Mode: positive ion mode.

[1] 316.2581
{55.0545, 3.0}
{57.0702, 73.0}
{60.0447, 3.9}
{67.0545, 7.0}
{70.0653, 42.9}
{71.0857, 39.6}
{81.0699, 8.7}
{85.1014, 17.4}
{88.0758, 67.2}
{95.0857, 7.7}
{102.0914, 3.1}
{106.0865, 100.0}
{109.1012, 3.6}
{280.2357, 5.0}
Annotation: Small ions: 106.0865 C4H12NO2+, 88.0758 C4H10NO+, 71.0857 C5H11+, 70.0653 C4H8N+, 57.0702 C4H9+. Often a marker: 70.0653 (proline immonium); isomers are possible. RT = 6.4 min

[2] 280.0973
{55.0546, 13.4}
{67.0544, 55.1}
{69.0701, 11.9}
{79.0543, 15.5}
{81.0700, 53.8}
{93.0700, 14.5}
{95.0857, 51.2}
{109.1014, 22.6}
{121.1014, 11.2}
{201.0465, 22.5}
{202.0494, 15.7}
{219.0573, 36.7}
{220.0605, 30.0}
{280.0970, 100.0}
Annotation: Precursor loses C6H6 to 202.0494. Small ions: 95.0857 C7H11+, 93.0700 C7H9+, 81.0700 C6H9+, 79.0543 C6H7+, 67.0544 C5H7+. Ranked ion formulas (unconfirmed): C17H14NO3+ 0.48. RT = 6.4 min

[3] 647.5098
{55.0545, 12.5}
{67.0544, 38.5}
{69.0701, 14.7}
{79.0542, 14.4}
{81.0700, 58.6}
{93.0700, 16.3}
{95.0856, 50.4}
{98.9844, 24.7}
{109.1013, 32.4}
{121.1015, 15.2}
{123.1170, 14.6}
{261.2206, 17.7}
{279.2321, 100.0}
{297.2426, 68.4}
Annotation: Tentative composition C36H71O9+. Another ion of the same compound would help confirm this. Estimated probability 0.89. RT = 6.6 min

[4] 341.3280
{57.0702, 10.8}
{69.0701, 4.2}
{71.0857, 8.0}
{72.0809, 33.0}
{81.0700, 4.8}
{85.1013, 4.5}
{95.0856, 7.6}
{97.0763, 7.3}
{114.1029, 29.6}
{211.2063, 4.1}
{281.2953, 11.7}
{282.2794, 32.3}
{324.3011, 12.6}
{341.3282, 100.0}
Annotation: Precursor loses NH3 to 324.3011. C19H41N4O+; most likely C19H40N4O as [M+H]+. No structure assigned. Estimated probability 1.00. RT = 6.4 min.
Chance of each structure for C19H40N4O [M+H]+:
- N-[4-(diaminomethylideneamino)butyl]tetradecanamide, CCCCCCCCCCCCCC(=O)NCCCCN=C(N)N 0.21
- something else 0.79

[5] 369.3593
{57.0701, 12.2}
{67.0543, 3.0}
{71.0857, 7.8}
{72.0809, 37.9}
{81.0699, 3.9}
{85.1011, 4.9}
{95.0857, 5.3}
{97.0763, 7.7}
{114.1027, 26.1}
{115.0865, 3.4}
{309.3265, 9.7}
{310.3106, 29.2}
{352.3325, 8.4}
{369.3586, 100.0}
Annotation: Precursor loses NH3 to 352.3325. C21H45N4O+; most likely C21H44N4O as [M+H]+. No structure assigned. Class: Carboximidic acids and derivatives. Estimated probability 0.99. RT = 6.8 min.
Chance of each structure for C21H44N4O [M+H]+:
- N-[4-(diaminomethylideneamino)butyl]hexadecanamide, CCCCCCCCCCCCCCCC(=O)NCCCCN=C(N)N 0.18
- something else 0.82

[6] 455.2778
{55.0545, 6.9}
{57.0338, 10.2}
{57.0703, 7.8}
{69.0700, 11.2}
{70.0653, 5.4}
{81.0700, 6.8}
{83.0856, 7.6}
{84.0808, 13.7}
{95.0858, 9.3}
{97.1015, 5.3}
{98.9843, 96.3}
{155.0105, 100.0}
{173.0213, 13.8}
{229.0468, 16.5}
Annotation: Small ions: 95.0858 C7H11+, 84.0808 C5H10N+, 69.0700 C5H9+, 57.0703 C4H9+, 57.0338 C3H5O+. RT = 6.5 min

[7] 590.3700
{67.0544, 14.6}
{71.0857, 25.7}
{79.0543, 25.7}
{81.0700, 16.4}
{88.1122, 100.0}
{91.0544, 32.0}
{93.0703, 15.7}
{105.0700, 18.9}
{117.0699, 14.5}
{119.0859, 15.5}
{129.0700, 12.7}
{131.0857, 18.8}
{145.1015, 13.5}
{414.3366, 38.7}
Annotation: Precursor loses C6H8O6 to 414.3366. Small ions: 105.0700 C8H9+, 91.0544 C7H7+, 88.1122 C5H14N+, 79.0543 C6H7+, 71.0857 C5H11+. Often a marker: 91.0544 (benzyl or tropylium); isomers are possible. Ranked ion formulas (unconfirmed): C33H52NO8+ 0.80. RT = 6.9 min

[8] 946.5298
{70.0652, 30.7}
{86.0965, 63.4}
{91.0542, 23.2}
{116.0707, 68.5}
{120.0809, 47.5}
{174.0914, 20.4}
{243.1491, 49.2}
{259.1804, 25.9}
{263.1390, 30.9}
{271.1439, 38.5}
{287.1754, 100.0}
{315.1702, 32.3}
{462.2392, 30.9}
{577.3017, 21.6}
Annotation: Small ions: 120.0809 C8H10N+, 116.0707 C5H10NO2+, 91.0542 C7H7+, 86.0965 C5H12N+, 70.0652 C4H8N+. Often a marker: 120.0809 (phenylalanine immonium), 91.0542 (benzyl or tropylium), 86.0965 (leucine or isoleucine immonium); isomers are possible. RT = 6.8 min

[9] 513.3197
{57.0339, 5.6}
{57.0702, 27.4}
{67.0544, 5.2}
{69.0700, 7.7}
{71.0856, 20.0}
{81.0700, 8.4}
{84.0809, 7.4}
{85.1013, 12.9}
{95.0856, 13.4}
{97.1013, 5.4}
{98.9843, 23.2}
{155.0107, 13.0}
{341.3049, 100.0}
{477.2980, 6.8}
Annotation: Fragment formulas: 341.3049 C21H41O3+, 155.0107 C3H8O5P+, 98.9843 H4O4P+, 95.0856 C7H11+, 71.0856 C5H11+, 57.0702 C4H9+. Likely the lipid LPG 18:0 (C24H49O9P, [M+H]+). Estimated probability 0.70. RT = 7.0 min

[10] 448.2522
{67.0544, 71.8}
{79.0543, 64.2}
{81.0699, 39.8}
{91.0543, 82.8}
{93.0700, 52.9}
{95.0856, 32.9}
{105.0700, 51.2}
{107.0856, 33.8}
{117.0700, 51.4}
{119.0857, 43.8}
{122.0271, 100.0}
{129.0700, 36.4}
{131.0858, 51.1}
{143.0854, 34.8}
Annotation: Fragment formulas: 122.0271 C3H8NO2S+, 91.0543 C7H7+, 79.0543 C6H7+, 67.0544 C5H7+. Tentative composition C25H38NO4S+. Estimated probability 0.53. RT = 6.6 min

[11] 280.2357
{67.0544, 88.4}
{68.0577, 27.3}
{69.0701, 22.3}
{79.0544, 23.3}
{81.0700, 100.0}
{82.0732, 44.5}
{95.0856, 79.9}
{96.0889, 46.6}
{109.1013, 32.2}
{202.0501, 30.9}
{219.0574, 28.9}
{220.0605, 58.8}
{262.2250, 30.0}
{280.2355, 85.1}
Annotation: Precursor loses H2O to 262.2250. Composition C18H31O2+; not identified further. What was isolated is the M+1 isotope of that ion. Estimated probability 0.98. RT = 6.3 min

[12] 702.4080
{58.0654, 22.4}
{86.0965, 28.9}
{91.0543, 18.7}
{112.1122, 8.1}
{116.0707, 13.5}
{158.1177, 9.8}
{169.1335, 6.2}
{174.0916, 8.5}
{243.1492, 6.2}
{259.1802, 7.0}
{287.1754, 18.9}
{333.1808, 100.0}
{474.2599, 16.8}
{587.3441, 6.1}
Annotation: C36H56N5O9+; most likely C36H55N5O9 as [M+H]+. No structure assigned. Estimated probability 0.76. RT = 6.5 min

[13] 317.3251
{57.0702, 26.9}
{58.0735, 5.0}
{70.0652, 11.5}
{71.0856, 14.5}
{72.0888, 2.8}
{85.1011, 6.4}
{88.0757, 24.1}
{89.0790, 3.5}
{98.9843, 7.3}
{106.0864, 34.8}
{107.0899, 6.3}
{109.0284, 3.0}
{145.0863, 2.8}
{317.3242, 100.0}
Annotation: Tentative composition C19H42NO2+. What was isolated is the M+1 isotope of that ion. Estimated probability 0.74. RT = 6.3 min

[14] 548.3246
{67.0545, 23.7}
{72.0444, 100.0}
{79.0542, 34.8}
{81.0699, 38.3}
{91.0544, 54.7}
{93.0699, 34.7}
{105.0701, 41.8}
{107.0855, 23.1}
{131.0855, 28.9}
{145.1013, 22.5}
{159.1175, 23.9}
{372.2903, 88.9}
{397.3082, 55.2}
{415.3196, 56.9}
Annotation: Precursor loses C6H8O6 to 372.2903. Composition C27H50NO8S+; not identified further. Class: Steroids and steroid derivatives. A better scan would help confirm this. Estimated probability 0.94. RT = 6.5 min

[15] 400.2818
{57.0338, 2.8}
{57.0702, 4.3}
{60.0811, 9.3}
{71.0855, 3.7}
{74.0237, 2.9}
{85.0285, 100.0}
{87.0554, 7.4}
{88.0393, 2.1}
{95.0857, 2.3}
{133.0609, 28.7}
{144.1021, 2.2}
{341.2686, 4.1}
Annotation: Small ions: 87.0554 C3H7N2O+, 85.0285 C4H5O2+, 60.0811 C3H10N+. Often a marker: 85.0285 (the acylcarnitine marker); isomers are possible. Ranked ion formulas (unconfirmed): C20H38N3O5+ 0.82. Top candidate: [M+H]+ of C20H37N3O5. RT = 7.0 min

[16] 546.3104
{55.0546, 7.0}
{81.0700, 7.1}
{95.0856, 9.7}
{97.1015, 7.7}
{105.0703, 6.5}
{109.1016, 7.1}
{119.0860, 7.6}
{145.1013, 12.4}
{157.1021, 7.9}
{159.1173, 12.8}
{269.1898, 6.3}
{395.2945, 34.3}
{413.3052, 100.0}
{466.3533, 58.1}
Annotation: Precursor loses SO3 to 466.3533. Composition C27H48NO8S+; not identified further. RT = 6.4 min

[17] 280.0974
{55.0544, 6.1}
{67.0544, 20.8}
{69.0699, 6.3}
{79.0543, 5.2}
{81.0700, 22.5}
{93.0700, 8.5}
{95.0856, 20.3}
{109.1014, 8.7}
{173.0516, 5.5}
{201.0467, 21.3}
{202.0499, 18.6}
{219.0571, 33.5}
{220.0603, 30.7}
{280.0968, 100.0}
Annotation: Precursor loses C6H6 to 202.0499. Small ions: 95.0856 C7H11+, 93.0700 C7H9+, 81.0700 C6H9+, 69.0699 C5H9+, 67.0544 C5H7+. RT = 6.7 min

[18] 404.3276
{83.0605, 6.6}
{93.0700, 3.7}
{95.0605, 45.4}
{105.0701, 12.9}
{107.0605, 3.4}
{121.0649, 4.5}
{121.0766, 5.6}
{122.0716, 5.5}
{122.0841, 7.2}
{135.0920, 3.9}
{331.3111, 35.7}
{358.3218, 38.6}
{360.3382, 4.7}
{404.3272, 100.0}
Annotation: Precursor loses CO2 to 360.3382, CH2O2 to 358.3218. Tentative composition C24H42N3O2+. Estimated probability 0.76. RT = 6.4 min

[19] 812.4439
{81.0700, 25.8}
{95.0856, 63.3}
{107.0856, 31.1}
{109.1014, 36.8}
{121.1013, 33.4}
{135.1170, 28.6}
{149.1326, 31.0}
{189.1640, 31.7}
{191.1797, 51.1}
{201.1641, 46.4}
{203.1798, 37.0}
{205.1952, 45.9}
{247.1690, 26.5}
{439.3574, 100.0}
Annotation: Tentatively Betavulgaroside IV, CC1(C)CCC2(C(=O)O)CCC3(C)C(=CCC4C5(C)CCC(OC6OC(C(=O)O)C(O)C(OC(OCC(=O)O)C(O)C(=O)O)C6O)C(C)(C)C5CCC43C)C2C1 or a related isomer (C41H62O15, [M+NH4]+). Estimated probability 0.51. RT = 6.6 min.
Chance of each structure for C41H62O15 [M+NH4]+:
- Betavulgaroside IV, CC1(C)CCC2(C(=O)O)CCC3(C)C(=CCC4C5(C)CCC(OC6OC(C(=O)O)C(O)C(OC(OCC(=O)O)C(O)C(=O)O)C6O)C(C)(C)C5CCC43C)C2C1 0.43
- CC1C(OC2OC(C(=O)O)C(O)C(O)C2OC2OC(C(=O)O)C(O)C(O)C2O)CCC2(C)C1CCC1(C)C2CC=C2C3CC(C)(C(=O)O)CCC3(C)CCC21C 0.07
- something else 0.50

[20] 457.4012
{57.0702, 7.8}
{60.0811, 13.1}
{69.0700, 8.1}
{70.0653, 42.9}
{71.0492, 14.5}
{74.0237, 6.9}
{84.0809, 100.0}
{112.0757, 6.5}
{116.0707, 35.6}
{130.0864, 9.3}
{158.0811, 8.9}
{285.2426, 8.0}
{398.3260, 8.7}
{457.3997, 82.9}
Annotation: Small ions: 116.0707 C5H10NO2+, 84.0809 C5H10N+, 71.0492 C4H7O+, 70.0653 C4H8N+, 60.0811 C3H10N+. Often a marker: 84.0809 (lysine or pipecolate immonium), 70.0653 (proline immonium); isomers are possible. Ranked ion formulas (unconfirmed): C26H53N2O4+ 0.63. Top candidate: [M+H]+ of C26H52N2O4. RT = 6.8 min

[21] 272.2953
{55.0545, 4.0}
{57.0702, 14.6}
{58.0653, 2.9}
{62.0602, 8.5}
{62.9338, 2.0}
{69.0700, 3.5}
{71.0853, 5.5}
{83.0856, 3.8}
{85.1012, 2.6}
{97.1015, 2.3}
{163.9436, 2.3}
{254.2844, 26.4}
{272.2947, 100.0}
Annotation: Precursor loses H2O to 254.2844. Fragment formulas: 254.2844 C17H36N+, 83.0856 C6H11+, 71.0853 C5H11+, 62.0602 C2H8NO+, 57.0702 C4H9+, 55.0545 C4H7+. A weak lead: SPB 17:0;O, C17H37NO, [M+H]+. Estimated probability 0.77. RT = 6.6 min

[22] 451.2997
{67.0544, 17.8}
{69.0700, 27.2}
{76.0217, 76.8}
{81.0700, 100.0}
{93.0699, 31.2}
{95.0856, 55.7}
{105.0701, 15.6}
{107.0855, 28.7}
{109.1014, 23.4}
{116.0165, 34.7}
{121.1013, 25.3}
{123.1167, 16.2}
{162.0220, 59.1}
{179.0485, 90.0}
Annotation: C25H43N2O3S+; most likely C25H42N2O3S as [M+H]+. No structure assigned. Estimated probability 0.78. RT = 6.8 min.
Chance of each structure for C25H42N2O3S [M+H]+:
- S-[(2E,6E,10E)-geranylgeranyl]-cysteinylglycine, CC(C)=CCCC(C)=CCCC(C)=CCCC(C)=CCSCC(N)C(=O)NCC(=O)O 0.47
- something else 0.53

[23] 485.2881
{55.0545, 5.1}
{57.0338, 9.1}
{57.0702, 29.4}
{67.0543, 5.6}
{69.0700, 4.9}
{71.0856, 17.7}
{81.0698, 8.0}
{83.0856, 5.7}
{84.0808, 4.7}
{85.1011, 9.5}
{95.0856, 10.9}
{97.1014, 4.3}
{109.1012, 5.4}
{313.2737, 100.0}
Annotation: A weak lead: LPG 16:0, C22H45O9P, [M+H]+. Estimated probability 0.67. RT = 6.6 min

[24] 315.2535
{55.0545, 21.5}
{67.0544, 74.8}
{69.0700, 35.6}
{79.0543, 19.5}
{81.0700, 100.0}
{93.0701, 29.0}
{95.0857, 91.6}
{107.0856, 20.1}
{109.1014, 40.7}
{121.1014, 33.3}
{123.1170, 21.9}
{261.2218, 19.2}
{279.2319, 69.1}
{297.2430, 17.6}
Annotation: Precursor loses H2O to 297.2430, 2 H2O to 279.2319, 3 H2O to 261.2218. Fragment formulas: 279.2319 C18H31O2+, 109.1014 C8H13+, 95.0857 C7H11+, 81.0700 C6H9+, 69.0700 C5H9+, 67.0544 C5H7+. A weak lead: FA 18:1;O2, C18H34O4, [M+H]+. Estimated probability 0.55. RT = 6.4 min

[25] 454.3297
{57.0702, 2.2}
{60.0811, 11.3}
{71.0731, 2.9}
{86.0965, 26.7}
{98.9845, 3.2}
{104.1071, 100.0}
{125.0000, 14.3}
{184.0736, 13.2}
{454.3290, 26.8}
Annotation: Likely the lipid LPC O-14:0 (C22H48NO6P, [M+H]+). Estimated probability 0.81. RT = 7.0 min

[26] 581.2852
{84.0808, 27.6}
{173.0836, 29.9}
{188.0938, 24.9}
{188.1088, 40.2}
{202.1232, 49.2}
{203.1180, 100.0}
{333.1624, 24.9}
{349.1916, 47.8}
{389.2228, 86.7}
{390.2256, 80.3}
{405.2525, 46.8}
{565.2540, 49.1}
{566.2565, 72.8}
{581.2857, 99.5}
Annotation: Precursor loses C6H8O6 to 405.2525. Small ions: 84.0808 C5H10N+. Often a marker: 84.0808 (lysine or pipecolate immonium); isomers are possible. RT = 6.9 min

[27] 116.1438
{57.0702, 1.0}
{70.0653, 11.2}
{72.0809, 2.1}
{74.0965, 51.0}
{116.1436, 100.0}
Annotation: Precursor loses C3H6 to 74.0965. C7H18N+; most likely C7H17N as [M+H]+. No structure assigned. Estimated probability 0.89. RT = 6.7 min.
Chance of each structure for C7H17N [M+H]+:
- Butylisopropylamine, CCCCNC(C)C 0.17
- methanidyl(dipropyl)azanium, [CH2-][NH+](CCC)CCC 0.03
- something else 0.80

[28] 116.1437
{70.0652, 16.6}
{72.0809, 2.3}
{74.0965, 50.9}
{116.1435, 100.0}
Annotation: Precursor loses C3H6 to 74.0965. C7H18N+; most likely C7H17N as [M+H]+. No structure assigned. Class: Organonitrogen compounds. Estimated probability 0.88. RT = 6.3 min

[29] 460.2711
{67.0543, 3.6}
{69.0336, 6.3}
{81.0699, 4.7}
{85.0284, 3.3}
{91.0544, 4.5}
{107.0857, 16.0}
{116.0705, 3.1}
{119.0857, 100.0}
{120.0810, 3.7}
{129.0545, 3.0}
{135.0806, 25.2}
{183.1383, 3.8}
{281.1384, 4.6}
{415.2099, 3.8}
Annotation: Tentative composition C26H38NO6+. A better scan would help confirm this. Estimated probability 0.66. RT = 6.7 min

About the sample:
Species: Mus musculus
Mass spectrometer: Q Exactive
Material: feces
Method: Q Exactive
Strain: C57BL/6J
Study: Hyperglycemic Gut Antibiotic Resilience
Accession: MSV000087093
